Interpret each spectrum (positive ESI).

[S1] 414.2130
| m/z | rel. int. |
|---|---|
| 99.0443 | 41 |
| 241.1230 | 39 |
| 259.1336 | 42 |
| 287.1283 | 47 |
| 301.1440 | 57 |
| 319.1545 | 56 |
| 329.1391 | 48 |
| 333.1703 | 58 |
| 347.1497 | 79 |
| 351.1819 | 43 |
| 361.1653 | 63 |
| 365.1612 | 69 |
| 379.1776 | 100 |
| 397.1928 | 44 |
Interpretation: Low-mass fragments fit 99.0443 C5H7O2+. It comes off at 6.8 min.

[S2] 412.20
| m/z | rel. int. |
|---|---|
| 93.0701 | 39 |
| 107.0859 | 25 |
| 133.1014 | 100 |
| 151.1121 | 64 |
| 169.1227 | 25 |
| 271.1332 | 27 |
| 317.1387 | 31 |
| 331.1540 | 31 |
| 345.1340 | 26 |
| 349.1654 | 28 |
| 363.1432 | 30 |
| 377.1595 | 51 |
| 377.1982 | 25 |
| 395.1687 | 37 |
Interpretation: Low-mass fragments fit 169.1227 C10H17O2+, 151.1121 C10H15O+, 133.1014 C10H13+, 107.0859 C8H11+, 93.0701 C7H9+. It comes off at 6.8 min.

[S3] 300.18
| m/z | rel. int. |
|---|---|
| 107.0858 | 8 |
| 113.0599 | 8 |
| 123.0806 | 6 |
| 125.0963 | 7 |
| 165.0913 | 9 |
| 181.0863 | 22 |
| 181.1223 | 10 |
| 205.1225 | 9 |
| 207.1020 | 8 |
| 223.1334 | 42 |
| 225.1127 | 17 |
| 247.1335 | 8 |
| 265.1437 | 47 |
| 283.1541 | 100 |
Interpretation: Low-mass fragments fit 165.0913 C10H13O2+, 125.0963 C8H13O+, 123.0806 C8H11O+, 113.0599 C6H9O2+, 107.0858 C8H11+. It comes off at 6.8 min.

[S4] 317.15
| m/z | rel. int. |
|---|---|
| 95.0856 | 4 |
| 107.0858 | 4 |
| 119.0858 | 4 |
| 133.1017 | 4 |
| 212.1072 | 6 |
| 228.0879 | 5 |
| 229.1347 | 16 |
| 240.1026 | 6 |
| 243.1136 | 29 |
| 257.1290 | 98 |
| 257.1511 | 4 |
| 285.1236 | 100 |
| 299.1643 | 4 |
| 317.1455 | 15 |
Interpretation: No annotation. It comes off at 6.9 min.

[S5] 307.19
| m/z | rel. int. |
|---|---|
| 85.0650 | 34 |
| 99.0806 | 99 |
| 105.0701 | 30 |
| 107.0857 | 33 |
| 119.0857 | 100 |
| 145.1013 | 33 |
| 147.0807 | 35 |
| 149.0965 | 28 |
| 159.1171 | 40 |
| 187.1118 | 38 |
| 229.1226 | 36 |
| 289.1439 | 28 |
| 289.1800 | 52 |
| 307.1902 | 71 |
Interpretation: Low-mass fragments fit 159.1171 C12H15+, 149.0965 C10H13O+, 145.1013 C11H13+, 119.0857 C9H11+, 107.0857 C8H11+, 105.0701 C8H9+, 99.0806 C6H11O+, 85.0650 C5H9O+. It comes off at 7.0 min.

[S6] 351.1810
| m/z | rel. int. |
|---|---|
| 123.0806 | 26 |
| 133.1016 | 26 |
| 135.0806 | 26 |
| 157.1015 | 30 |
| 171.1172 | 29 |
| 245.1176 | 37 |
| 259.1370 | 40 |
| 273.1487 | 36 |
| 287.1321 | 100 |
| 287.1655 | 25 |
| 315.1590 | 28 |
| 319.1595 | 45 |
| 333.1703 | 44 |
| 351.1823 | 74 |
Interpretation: Low-mass fragments fit 171.1172 C13H15+, 157.1015 C12H13+, 135.0806 C9H11O+, 133.1016 C10H13+, 123.0806 C8H11O+. It comes off at 7.0 min.

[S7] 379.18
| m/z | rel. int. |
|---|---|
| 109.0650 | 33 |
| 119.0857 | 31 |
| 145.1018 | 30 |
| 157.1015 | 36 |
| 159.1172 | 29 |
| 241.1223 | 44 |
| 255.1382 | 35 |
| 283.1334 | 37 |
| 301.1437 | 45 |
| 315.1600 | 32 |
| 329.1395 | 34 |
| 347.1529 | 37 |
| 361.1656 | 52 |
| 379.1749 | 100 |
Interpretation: Reads as calcium adduct ion (CaC16H34NO4Cl+). It comes off at 7.0 min.

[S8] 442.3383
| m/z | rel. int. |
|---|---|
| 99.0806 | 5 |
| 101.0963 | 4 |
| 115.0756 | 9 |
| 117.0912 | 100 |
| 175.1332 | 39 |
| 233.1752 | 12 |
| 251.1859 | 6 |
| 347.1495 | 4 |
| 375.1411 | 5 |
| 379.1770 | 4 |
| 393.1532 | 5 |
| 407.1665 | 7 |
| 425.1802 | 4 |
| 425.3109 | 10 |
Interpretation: Low-mass fragments fit 117.0912 C6H13O2+, 115.0756 C6H11O2+. It comes off at 7.0 min.

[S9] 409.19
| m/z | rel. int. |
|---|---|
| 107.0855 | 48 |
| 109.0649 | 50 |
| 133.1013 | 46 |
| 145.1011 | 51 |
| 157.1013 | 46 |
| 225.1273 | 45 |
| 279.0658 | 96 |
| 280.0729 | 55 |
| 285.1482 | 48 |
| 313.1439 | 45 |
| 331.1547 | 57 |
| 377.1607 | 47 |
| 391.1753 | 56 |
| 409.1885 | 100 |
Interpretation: Reads as calcium adduct ion (CaC18H31N3O5+). A better scan would help confirm this. It comes off at 7.1 min.

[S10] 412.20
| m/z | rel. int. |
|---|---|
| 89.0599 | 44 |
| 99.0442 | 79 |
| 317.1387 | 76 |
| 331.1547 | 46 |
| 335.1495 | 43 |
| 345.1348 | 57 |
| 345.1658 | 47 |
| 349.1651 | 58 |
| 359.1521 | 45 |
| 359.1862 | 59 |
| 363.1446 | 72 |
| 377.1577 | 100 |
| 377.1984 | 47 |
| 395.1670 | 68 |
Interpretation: Low-mass fragments fit 99.0442 C5H7O2+, 89.0599 C4H9O2+. It comes off at 7.1 min.

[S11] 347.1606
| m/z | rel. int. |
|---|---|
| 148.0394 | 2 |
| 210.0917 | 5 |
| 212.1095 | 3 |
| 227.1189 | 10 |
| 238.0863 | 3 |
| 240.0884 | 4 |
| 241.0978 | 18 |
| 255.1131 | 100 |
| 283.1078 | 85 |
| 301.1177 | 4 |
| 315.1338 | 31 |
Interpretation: Not annotated. It comes off at 7.2 min.

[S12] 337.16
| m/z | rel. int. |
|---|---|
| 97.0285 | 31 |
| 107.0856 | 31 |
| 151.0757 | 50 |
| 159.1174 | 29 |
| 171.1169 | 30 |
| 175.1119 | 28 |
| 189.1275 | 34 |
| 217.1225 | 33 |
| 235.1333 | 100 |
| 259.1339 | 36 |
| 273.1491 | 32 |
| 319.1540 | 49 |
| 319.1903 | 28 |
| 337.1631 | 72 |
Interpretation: Reads as calcium adduct ion (CaC13H31NO4S+). It comes off at 7.2 min.

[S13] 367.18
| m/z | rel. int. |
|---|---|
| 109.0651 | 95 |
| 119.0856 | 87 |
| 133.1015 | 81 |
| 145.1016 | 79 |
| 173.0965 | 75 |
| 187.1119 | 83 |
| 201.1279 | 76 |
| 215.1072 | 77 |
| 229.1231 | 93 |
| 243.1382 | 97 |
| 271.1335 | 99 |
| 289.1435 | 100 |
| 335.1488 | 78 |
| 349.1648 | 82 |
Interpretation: Reads as calcium adduct ion (CaC18H31O5+). It comes off at 7.3 min.

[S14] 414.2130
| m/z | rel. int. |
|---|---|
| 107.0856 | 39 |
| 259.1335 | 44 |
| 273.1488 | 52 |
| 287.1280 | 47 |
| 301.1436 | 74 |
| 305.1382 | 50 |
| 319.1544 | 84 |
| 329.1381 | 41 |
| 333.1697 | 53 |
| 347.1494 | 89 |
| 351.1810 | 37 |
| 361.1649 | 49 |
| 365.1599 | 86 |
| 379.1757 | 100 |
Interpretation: Low-mass fragments fit 107.0856 C8H11+. It comes off at 7.3 min.

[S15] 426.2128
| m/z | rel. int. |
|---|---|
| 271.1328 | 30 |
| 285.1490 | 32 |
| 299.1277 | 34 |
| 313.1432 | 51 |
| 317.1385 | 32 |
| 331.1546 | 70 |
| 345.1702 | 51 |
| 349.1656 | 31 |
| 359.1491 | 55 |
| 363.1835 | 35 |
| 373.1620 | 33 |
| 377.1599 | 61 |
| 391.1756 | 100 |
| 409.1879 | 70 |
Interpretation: Unassigned. It comes off at 7.3 min.

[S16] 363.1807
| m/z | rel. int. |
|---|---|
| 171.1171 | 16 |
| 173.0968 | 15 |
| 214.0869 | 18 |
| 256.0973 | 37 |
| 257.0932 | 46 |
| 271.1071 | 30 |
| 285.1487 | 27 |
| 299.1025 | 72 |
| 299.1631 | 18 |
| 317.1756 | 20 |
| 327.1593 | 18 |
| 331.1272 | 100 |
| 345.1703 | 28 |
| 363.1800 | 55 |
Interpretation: Low-mass fragments fit 171.1171 C13H15+. It comes off at 7.3 min.

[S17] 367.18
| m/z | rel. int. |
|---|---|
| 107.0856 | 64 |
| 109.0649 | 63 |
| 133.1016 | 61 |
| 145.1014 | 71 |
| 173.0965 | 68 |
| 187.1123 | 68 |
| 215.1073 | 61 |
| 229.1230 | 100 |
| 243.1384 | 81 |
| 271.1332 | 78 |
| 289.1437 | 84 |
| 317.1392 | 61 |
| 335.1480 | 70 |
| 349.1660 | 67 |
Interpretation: Reads as calcium adduct ion (CaC18H31O5+). It comes off at 7.4 min.

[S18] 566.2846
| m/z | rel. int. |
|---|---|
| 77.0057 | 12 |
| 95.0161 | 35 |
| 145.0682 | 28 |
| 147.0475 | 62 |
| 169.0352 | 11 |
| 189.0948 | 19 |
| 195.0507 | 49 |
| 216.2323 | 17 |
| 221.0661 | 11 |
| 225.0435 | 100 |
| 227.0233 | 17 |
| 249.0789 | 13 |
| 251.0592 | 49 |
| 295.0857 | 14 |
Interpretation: Not annotated. It comes off at 7.6 min.

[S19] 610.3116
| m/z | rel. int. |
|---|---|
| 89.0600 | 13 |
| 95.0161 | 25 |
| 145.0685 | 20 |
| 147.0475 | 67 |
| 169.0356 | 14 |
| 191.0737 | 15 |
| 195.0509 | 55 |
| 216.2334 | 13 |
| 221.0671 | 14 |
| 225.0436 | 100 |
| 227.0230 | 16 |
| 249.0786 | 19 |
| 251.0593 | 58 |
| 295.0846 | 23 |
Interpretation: Low-mass fragments fit 89.0600 C4H9O2+. It comes off at 7.6 min.

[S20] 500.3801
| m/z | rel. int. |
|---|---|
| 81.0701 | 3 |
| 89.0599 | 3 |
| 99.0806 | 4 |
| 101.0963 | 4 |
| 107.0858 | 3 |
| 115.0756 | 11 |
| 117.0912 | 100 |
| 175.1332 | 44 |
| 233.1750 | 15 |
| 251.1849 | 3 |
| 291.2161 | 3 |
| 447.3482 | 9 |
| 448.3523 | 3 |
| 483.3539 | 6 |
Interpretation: Low-mass fragments fit 117.0912 C6H13O2+, 115.0756 C6H11O2+. It comes off at 7.7 min.

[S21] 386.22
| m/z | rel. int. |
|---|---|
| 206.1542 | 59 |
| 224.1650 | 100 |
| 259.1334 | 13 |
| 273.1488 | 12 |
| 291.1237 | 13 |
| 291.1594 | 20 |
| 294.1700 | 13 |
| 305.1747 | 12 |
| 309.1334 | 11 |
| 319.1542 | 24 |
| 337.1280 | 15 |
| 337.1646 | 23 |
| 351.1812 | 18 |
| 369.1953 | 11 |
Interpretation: Unassigned. It comes off at 7.8 min.

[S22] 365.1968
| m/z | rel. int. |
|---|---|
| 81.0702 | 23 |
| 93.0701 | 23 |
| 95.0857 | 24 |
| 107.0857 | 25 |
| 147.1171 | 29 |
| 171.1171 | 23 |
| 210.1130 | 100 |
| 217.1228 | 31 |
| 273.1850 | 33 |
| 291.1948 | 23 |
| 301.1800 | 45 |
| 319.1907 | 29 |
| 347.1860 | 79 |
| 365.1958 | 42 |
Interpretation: Low-mass fragments fit 171.1171 C13H15+, 147.1171 C11H15+, 107.0857 C8H11+, 95.0857 C7H11+, 93.0701 C7H9+, 81.0702 C6H9+. It comes off at 8.0 min.

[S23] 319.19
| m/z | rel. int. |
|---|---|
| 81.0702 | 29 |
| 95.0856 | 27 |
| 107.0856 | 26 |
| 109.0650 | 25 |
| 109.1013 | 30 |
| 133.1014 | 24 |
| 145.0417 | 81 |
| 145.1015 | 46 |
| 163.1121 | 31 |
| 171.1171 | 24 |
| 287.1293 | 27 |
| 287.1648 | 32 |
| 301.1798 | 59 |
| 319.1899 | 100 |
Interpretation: Low-mass fragments fit 171.1171 C13H15+, 163.1121 C11H15O+, 145.1015 C11H13+, 133.1014 C10H13+, 109.1013 C8H13+, 109.0650 C7H9O+, 107.0856 C8H11+, 95.0856 C7H11+, 81.0702 C6H9+. It comes off at 8.3 min.

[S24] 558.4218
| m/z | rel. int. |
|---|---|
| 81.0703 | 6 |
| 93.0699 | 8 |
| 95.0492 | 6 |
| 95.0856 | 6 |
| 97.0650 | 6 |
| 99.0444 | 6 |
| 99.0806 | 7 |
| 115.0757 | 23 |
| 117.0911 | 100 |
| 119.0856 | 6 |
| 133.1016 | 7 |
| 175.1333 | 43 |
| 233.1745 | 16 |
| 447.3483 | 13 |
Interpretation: Low-mass fragments fit 133.1016 C10H13+, 119.0856 C9H11+, 117.0911 C6H13O2+, 115.0757 C6H11O2+, 99.0806 C6H11O+, 99.0444 C5H7O2+, 97.0650 C6H9O+, 95.0856 C7H11+, 95.0492 C6H7O+, 93.0699 C7H9+, 81.0703 C6H9+. It comes off at 8.5 min.

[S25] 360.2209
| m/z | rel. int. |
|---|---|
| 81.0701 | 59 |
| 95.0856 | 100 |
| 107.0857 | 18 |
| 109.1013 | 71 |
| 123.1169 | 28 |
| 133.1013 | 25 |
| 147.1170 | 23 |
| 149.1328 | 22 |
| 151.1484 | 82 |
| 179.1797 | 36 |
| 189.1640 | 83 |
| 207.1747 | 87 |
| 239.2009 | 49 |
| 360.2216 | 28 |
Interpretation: Low-mass fragments fit 151.1484 C11H19+, 149.1328 C11H17+, 147.1170 C11H15+, 133.1013 C10H13+, 123.1169 C9H15+, 109.1013 C8H13+, 107.0857 C8H11+, 95.0856 C7H11+, 81.0701 C6H9+. It comes off at 8.6 min.

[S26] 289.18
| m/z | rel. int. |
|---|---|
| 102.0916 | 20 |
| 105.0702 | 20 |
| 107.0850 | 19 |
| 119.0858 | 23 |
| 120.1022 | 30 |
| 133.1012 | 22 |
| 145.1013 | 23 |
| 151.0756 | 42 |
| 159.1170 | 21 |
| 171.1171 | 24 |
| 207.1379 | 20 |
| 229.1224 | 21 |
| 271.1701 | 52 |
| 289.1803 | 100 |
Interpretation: Low-mass fragments fit 171.1171 C13H15+, 159.1170 C12H15+, 151.0756 C9H11O2+, 145.1013 C11H13+, 133.1012 C10H13+, 119.0858 C9H11+, 105.0702 C8H9+, 102.0916 C5H12NO+. It comes off at 8.7 min.

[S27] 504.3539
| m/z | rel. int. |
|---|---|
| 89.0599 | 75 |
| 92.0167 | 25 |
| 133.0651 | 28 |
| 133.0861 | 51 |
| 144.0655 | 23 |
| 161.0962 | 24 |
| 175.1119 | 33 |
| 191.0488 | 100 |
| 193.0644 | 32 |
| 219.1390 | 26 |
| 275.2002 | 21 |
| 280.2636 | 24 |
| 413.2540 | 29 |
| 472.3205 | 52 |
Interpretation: Low-mass fragments fit 144.0655 C6H10NO3+, 133.0861 C6H13O3+, 89.0599 C4H9O2+. It comes off at 8.9 min.

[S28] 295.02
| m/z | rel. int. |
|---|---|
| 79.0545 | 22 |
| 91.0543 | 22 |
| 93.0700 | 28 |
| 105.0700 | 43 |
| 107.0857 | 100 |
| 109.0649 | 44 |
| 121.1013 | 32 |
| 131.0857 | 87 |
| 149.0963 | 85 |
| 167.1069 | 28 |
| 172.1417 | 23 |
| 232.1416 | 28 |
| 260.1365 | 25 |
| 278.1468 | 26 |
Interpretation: Low-mass fragments fit 109.0649 C7H9O+, 93.0700 C7H9+, 91.0543 C7H7+, 79.0545 C6H7+. It comes off at 9.0 min.

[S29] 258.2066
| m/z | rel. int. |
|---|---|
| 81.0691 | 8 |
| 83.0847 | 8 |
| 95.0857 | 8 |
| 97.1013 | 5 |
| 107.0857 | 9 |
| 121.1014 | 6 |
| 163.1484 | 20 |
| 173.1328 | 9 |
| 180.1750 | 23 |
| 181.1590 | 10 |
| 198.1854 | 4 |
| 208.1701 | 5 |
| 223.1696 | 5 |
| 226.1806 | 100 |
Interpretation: Low-mass fragments fit 97.1013 C7H13+, 95.0857 C7H11+. It comes off at 9.2 min.

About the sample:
Source given for the study: environmental samples
Mass spectrometer: Q Exactive
Preparation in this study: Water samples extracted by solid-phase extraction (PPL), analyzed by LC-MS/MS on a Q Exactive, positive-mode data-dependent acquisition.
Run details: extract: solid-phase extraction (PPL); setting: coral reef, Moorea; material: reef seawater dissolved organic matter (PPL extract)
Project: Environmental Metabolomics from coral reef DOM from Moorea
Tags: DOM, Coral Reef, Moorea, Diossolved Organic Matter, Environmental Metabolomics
